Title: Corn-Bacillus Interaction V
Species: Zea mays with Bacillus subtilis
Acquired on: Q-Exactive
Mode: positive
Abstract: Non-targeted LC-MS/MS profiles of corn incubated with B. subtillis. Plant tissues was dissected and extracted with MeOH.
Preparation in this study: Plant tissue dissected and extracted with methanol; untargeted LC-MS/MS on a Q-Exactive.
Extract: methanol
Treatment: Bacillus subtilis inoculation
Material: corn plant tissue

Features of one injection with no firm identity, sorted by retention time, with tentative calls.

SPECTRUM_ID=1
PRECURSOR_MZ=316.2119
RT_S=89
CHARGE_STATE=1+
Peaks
81.070,2
84.081,5 (C5H10N+)
85.065,6 (C5H9O+)
86.096,12 (C5H12N+)
99.044,4 (C5H7O2+)
102.091,5 (C5H12NO+)
109.028,2
115.039,4 (C5H7O3+)
116.071,7 (C5H10NO2+)
116.107,2
123.117,6 (C9H15+)
134.081,5 (C5H12NO3+)
143.118,4
144.066,4 (C6H10NO3+)
148.060,3
155.068,9
157.134,5
159.065,21 (C7H11O4+)
160.069,2
173.128,3
176.092,21 (C7H14NO4+)
185.042,8
203.053,4
216.123,87 (C10H18NO4+)
217.127,12
229.155,2
260.149,2
316.211,100 (C16H30NO5+ precursor)
Assignment: Tentatively COC(=O)CCC(=O)OCCN1C(C)(C)CC(O)CC1(C)C (C16H29NO5, [M+H]+). Estimated probability 0.62.
Possible structures for C16H29NO5 [M+H]+ (probability): COC(=O)CCC(=O)OCCN1C(C)(C)CC(O)CC1(C)C (0.62) | C=C(CC(=O)OC)OOCCN1C(C)(C)CC(O)CC1(C)C (0.06) | COC(=O)CCC(=O)OCCN1C(C)(C)CCC(O)C1(C)C (0.03) | something else (0.29)

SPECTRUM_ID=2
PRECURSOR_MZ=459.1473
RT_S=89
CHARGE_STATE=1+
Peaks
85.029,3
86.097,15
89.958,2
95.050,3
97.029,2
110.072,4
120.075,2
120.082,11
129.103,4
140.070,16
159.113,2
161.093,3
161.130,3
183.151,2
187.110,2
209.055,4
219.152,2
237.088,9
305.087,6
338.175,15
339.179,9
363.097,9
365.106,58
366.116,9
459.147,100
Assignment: Low-mass fragments fit 95.050 C6H7O+, 86.097 C5H12N+, 85.029 C4H5O2+. No confident formula. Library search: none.

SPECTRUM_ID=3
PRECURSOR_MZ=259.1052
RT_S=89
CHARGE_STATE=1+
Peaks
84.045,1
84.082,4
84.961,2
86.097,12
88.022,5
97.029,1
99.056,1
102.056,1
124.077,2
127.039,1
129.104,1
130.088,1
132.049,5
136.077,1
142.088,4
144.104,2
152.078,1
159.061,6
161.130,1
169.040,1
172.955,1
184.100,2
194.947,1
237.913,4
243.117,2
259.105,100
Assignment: Composition C12H16N2NaO3+; not identified further. This ion alone may not settle the call.

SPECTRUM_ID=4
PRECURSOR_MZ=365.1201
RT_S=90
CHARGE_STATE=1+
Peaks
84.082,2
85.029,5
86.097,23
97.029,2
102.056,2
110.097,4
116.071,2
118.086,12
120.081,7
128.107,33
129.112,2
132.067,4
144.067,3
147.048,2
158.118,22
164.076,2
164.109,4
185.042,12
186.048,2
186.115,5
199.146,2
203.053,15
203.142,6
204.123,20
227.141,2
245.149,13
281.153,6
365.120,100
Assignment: Low-mass fragments fit 120.081 C8H10N+, 118.086 C5H12NO2+, 110.097 C7H12N+, 102.056 C4H8NO2+, 97.029 C5H5O2+, 86.097 C5H12N+, 85.029 C4H5O2+, 84.082 C5H10N+. No confident formula. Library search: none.

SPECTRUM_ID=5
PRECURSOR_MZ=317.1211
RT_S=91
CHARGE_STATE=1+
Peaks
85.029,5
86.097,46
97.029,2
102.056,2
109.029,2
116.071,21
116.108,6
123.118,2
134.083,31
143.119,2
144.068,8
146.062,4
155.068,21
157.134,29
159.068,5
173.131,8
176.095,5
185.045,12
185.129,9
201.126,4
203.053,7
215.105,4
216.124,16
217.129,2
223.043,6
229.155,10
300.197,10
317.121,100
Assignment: Precursor loses C6H10O5 to 155.068. Low-mass fragments fit 116.071 C5H10NO2+, 86.097 C5H12N+, 85.029 C4H5O2+. No confident formula. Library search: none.

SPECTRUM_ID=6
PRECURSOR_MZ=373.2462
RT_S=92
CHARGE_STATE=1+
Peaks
84.045,21 (C4H6NO+)
85.030,5
86.097,55 (C5H12N+)
87.101,2
101.071,6 (C4H9N2O+)
109.029,4
116.072,4
127.039,90 (C6H7O3+)
144.066,90 (C6H10NO3+)
145.069,9
161.092,100 (C6H13N2O3+)
162.096,11
185.165,23 (C10H21N2O+)
186.170,3
213.115,4
213.163,5
260.161,7 (C11H22N3O4+)
Assignment: Ion C17H33N4O5+, likely [M+H]+ of C17H32N4O5; structure open. Estimated probability 0.80.

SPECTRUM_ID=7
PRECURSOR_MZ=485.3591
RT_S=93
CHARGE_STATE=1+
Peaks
84.082,5 (C5H10N+ tetrahydropyridinium (piperidine type))
102.091,100 (C5H12NO+)
103.095,6
123.117,7 (C9H15+)
128.108,4
140.070,6 (C7H10NO2+)
184.172,7
302.196,13 (C15H28NO5+ from *OC(=O)CCC(=O)OC1CC(C)(C)N(CCO)C(C)(C)C1)
307.045,7
485.358,71 (C26H49N2O6+ precursor)
Assignment: [M+H]+ of C26H48N2O6, probably CC1(C)CC(OC(=O)CCC(=O)OC2CC(C)(C)N(CCO)C(C)(C)C2)CC(C)(C)N1CCO. Likely class: Piperidines. Estimated probability 0.71.
Possible structures for C26H48N2O6 [M+H]+ (probability): CC1(C)CC(OC(=O)CCC(=O)OC2CC(C)(C)N(CCO)C(C)(C)C2)CC(C)(C)N1CCO (0.71) | CCON1C(C)(C)CC(OC(=O)CCC(=O)OC2CC(C)(C)N(OCC)C(C)(C)C2)CC1(C)C (0.04) | something else (0.25)

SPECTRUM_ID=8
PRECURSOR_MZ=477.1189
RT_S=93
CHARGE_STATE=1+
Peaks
85.029,3
109.052,5
120.013,3
124.039,8 (C6H6NO2+)
142.034,2
153.002,2
162.021,4
169.022,3
170.027,7 (C7H8NO2S+)
180.014,3
180.029,12 (C8H6NO4+)
198.024,2
208.009,3
210.022,13 (C9H8NO3S+)
225.986,3
226.017,100 (C9H8NO4S+)
227.020,12
228.018,3
297.053,9 (C12H13N2O5S+)
315.064,28 (C12H15N2O6S+)
316.068,6
Assignment: Ion C18H25N2O11S+, likely [M+H]+ of C18H24N2O11S; structure open. Estimated probability 0.74.

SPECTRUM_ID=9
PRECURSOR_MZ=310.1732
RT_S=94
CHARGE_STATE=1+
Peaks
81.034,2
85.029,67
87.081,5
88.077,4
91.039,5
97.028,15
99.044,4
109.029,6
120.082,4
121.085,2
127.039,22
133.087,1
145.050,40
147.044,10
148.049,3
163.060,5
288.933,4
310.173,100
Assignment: Low-mass fragments fit 91.039 C3H7O3+, 88.077 C4H10NO+, 85.029 C4H5O2+. No confident formula. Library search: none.

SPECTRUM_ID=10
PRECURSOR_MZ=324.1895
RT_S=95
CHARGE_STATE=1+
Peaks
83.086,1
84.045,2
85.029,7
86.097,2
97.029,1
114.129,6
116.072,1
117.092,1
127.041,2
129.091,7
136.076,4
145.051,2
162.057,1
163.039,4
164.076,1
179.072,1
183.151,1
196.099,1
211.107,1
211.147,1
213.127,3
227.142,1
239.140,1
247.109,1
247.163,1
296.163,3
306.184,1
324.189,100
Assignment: Low-mass fragments fit 117.092 C6H13O2+, 116.072 C5H10NO2+, 97.029 C5H5O2+, 86.097 C5H12N+, 85.029 C4H5O2+, 84.045 C4H6NO+, 83.086 C6H11+. No confident formula. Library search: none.

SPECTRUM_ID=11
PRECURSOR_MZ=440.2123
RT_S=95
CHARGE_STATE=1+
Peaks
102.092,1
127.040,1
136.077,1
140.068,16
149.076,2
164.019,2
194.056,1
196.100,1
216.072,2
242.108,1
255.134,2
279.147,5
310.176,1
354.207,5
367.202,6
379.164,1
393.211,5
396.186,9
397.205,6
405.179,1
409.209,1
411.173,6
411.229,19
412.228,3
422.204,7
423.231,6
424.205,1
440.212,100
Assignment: Precursor loses H2O to 422.204, HNCO to 397.205. Low-mass fragments fit 136.077 C8H10NO+, 102.092 C5H12NO+. No confident formula. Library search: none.

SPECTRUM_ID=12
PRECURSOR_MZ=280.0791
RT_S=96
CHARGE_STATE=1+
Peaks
81.071,22 (C6H9+)
83.011,8 (C2H4NaO2+)
83.087,8 (C6H11+)
84.045,6 (C4H6NO+)
84.960,8
85.029,18 (C4H5O2+)
86.097,18 (C5H12N+)
95.086,7 (C7H11+)
101.097,13 (C6H13O+)
110.072,9
120.082,6 (C8H10N+)
129.103,13
136.077,6
146.061,24
147.046,20
149.025,20
162.055,6 (C9H8NO2+)
177.055,29 (C10H9O3+)
188.032,27 (C8H7NNaO3+ (loss of C3H8O3))
200.921,15
218.046,19
218.933,6
246.927,7
248.053,30 (C10H11NNaO5+ (loss of CH4O))
249.061,8 (C10H12NNaO5+•)
256.913,7
274.923,9
280.078,100 (C11H15NNaO6+ precursor)
Assignment: Tentative composition C11H15NNaO6+. Estimated probability 0.78.

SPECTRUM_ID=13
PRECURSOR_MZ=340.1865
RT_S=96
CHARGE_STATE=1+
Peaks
79.016,1
84.081,2
84.960,3
85.029,10 (C4H5O2+)
86.097,2
97.029,3 (C5H5O2+)
103.040,2
113.931,1
117.091,65 (C6H13O2+)
127.040,8
145.051,3
147.046,5
162.057,5
163.099,6
177.057,6
220.982,2
227.183,1
238.856,1
239.137,34 (C10H20N2NaO3+)
240.143,5
296.157,55 (C12H23N3NaO4+ (loss of C2H4O))
297.159,12
306.136,3
340.185,100 (C14H27N3NaO5+ precursor)
Assignment: Ion C14H27N3NaO5+, likely [M+Na]+ of C14H27N3O5; structure open. This ion alone may not settle the call. Estimated probability 0.82.

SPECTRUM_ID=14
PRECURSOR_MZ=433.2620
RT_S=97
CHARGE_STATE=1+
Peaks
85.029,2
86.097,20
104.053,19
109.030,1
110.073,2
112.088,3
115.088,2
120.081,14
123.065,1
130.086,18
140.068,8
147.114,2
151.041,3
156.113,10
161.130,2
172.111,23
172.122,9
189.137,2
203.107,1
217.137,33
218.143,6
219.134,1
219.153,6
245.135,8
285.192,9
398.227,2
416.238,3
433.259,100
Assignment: The ion at 217.137 would be the monomer if this is a proton-bound dimer. Low-mass fragments fit 120.081 C8H10N+, 86.097 C5H12N+, 85.029 C4H5O2+. No confident formula. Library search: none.

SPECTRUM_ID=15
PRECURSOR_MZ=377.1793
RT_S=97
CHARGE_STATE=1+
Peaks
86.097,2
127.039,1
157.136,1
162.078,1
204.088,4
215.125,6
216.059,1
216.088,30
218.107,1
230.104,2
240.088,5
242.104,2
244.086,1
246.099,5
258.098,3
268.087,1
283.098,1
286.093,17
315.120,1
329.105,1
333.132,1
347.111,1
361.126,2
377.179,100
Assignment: Tentative composition C15H30NaO9+. This scan alone may not settle the call.

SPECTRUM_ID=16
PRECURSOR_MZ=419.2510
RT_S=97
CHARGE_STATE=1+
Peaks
84.081,2
86.097,18 (C5H12N+)
87.056,6 (C3H7N2O+)
95.085,15 (C7H11+)
114.092,4
116.018,2
116.071,11 (C5H10NO2+)
130.051,2
134.081,62 (C5H12NO3+)
140.070,6 (C7H10NO2+)
144.013,2
144.067,10
159.113,100 (C7H15N2O2+)
160.118,8
162.022,29
170.101,2
187.108,86 (C8H15N2O3+)
188.111,14
215.139,20 (C10H19N2O3+)
233.150,39 (C10H21N2O4+)
234.156,2
241.158,9
256.102,2
274.110,15
286.177,13 (C13H24N3O4+)
291.141,3
345.150,4
401.242,3
Assignment: Tentative composition C18H35N4O7+. Estimated probability 0.74.

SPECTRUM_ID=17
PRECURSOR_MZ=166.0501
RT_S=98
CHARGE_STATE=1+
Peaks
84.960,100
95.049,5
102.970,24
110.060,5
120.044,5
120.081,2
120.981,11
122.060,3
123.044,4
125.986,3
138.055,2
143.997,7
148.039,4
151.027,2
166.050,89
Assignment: Likely calcium adduct ion: CaC2H12N3O3+. Estimated probability 0.59.

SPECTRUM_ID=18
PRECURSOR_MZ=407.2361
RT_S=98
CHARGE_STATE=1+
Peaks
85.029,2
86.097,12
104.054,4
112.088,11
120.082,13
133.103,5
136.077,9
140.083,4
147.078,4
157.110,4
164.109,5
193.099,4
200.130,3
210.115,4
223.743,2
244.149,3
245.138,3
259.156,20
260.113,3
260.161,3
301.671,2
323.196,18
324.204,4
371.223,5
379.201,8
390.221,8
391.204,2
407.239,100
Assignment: Low-mass fragments fit 86.097 C5H12N+, 85.029 C4H5O2+. No confident formula. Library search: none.

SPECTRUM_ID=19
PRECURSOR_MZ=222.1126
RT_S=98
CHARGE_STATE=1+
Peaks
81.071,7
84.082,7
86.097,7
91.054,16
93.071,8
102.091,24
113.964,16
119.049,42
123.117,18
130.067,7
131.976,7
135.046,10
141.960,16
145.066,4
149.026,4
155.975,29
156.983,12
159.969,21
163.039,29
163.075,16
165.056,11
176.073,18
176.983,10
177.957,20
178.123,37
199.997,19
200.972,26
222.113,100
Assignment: Composition C12H16NO3+; not identified further.
